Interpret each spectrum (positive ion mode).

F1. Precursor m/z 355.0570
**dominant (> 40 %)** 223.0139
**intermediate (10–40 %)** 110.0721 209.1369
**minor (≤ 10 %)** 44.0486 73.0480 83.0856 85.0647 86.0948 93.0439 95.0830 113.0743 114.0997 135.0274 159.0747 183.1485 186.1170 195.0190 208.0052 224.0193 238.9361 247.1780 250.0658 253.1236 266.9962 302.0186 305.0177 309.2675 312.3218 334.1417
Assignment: Precursor loses C5H8O4 to 223.0139. By mass alone: 83.0856 C6H11+. Ranked ion formulas (unconfirmed): C12H16N2NaO7S+ (score 0.09, explains 72%).

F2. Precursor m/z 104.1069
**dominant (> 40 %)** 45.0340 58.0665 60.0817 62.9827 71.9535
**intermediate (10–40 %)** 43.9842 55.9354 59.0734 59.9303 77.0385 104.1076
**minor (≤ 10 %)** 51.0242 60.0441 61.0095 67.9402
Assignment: Likely Choline, C[N+](C)(C)CCO (C5H14NO, [M]+). Much of the strong signal is not assigned to this ion.

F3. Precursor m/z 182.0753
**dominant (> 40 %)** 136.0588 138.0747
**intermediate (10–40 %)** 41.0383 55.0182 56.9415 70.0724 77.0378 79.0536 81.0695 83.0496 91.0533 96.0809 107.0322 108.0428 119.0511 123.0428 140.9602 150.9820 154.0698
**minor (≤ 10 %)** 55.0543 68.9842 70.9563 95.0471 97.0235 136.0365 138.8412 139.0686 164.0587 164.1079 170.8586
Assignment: By mass alone: 96.0809 C6H10N+, 81.0695 C6H9+, 41.0383 C3H5+.

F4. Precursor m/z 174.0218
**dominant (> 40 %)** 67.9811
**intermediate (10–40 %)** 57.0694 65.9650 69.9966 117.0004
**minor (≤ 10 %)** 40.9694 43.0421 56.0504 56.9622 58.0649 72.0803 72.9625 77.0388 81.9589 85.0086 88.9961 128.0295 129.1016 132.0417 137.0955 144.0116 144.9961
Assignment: No annotation.

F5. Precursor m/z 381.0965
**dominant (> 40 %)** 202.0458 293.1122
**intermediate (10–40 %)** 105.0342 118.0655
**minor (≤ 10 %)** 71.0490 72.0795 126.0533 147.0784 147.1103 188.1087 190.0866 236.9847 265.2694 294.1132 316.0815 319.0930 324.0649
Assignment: By mass alone: 118.0655 C8H8N+.

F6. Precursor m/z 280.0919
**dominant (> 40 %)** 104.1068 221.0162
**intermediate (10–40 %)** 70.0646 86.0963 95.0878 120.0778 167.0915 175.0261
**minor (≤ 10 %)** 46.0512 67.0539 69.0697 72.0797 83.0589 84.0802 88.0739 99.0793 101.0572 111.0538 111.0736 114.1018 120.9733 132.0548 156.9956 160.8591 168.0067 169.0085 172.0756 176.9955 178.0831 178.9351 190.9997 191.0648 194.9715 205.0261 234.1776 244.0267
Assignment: Composition C8H20NNaO6P+; not identified further.

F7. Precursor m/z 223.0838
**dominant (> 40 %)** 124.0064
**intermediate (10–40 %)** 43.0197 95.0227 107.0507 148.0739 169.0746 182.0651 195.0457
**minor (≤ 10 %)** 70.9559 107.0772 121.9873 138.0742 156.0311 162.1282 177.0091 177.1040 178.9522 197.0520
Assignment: Precursor loses C6H12O6 to 43.0197.

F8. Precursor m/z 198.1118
**dominant (> 40 %)** 84.9600 86.0595 [C4H8NO+] 96.0445 [C5H6NO+] 114.0558 [C5H8NO2+ loss of C5H8O]
**intermediate (10–40 %)** 40.9712 43.0195 43.0544 [C3H7+] 68.0494 [C4H6N+] 69.0343 [C4H5O+] 69.0701 [C5H9+] 83.0508 84.0453 [C4H6NO+] 85.0280 [C4H5O2+] 86.0968 [C5H12N+] 87.0430 [C4H7O2+] 95.0852 [C7H11+] 108.0238 108.0446 [C6H6NO+ loss of C4H10O2] 142.0502 [C6H8NO3+ loss of C4H8] 152.1074 [C9H14NO+ loss of CH2O2]
**minor (≤ 10 %)** 41.0382 [C3H5+] 56.0128 [C2H2NO+] 58.0283 [C2H4NO+] 67.0536 [C5H7+] 69.0565 70.0657 [C4H8N+] 73.0642 [C4H9O+] 81.0324 [C5H5O+] 81.0684 [C6H9+] 84.0800 [C5H10N+] 120.0431 [C7H6NO+ loss of C3H10O2] 135.0985 137.9699 152.0390 156.0230 156.0478
Assignment: Ion C10H16NO3+, likely [M+H]+ of C10H15NO3; structure open.

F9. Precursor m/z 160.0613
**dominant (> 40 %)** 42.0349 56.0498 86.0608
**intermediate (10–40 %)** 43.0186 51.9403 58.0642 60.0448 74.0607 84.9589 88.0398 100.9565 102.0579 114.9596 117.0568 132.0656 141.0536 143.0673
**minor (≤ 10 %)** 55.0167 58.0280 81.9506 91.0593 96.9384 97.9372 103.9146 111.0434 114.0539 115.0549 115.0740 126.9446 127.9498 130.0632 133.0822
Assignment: Precursor loses CO to 132.0656, C2H2O3 to 86.0608, C3H2O3 to 74.0607. Ranked ion formulas (unconfirmed): C6H10NO4+ (score 0.54, explains 58%). Assuming C6H10NO4+: assigned ions: 132.0656 C5H10NO3+, 114.0539 C5H8NO2+, 88.0398 C3H6NO2+, 86.0608 C4H8NO+, 74.0607 C3H8NO+, 60.0448 C2H6NO+, 58.0642 C3H8N+, 58.0280 C2H4NO+, 56.0498 C3H6N+, 43.0186 C2H3O+, 42.0349 C2H4N+.

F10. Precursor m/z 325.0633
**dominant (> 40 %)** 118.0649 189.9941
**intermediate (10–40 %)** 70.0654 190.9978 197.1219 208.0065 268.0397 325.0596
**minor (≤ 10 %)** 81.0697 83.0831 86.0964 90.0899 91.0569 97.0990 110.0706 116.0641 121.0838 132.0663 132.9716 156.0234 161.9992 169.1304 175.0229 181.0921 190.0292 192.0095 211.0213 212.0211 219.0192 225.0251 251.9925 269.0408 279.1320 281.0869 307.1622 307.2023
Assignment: By mass alone: 118.0649 C8H8N+, 86.0964 C5H12N+, 81.0697 C6H9+, 70.0654 C4H8N+. Commonly read as 70.0654 (proline immonium), though other structures fit.

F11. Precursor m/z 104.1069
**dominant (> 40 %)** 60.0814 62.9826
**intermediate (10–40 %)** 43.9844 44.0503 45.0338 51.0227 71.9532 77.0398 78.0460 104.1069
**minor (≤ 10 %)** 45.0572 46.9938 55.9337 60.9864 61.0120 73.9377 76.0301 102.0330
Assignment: Likely Choline, C[N+](C)(C)CCO (C5H14NO, [M]+).

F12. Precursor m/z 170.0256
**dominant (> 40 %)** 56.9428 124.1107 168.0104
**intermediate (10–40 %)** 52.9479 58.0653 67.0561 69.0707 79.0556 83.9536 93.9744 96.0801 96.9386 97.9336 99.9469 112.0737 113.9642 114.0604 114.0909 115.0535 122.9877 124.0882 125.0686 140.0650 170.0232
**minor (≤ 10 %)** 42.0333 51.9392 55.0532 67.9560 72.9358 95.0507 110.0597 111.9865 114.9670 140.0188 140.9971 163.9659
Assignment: Precursor loses C4H8 to 113.9642. By mass alone: 55.0532 C4H7+, 42.0333 C2H4N+.

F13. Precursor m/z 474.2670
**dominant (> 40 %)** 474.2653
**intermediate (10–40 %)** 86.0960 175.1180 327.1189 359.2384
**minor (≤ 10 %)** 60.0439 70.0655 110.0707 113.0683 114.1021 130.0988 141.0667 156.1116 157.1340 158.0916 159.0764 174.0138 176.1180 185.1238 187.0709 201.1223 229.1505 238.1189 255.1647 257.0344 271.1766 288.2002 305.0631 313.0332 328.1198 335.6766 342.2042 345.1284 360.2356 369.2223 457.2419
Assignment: By mass alone: 86.0960 C5H12N+, 70.0655 C4H8N+. Commonly read as 86.0960 (leucine or isoleucine immonium), 70.0655 (proline immonium), though other structures fit.

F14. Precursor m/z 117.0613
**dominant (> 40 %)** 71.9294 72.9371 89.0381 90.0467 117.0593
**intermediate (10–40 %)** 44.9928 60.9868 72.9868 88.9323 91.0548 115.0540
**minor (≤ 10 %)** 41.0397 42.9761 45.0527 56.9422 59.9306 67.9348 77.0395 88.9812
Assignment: Not annotated.

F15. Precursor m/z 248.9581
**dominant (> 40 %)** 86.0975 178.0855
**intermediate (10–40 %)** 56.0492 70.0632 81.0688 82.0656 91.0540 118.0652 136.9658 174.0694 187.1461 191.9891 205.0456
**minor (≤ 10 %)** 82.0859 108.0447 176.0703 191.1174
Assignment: Unassigned.

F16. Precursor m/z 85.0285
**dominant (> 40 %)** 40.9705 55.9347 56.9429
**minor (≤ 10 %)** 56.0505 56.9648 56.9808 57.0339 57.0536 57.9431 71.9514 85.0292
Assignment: Ion formula probably C4H5O2+. The call may need more than this one scan. Much of the strong signal is not assigned to this ion.

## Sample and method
Organism: Homo sapiens
MS platform: 6545 Q-TOF LC/MS
Title: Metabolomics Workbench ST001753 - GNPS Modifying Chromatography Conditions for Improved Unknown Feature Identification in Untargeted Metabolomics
Tags: GNPS
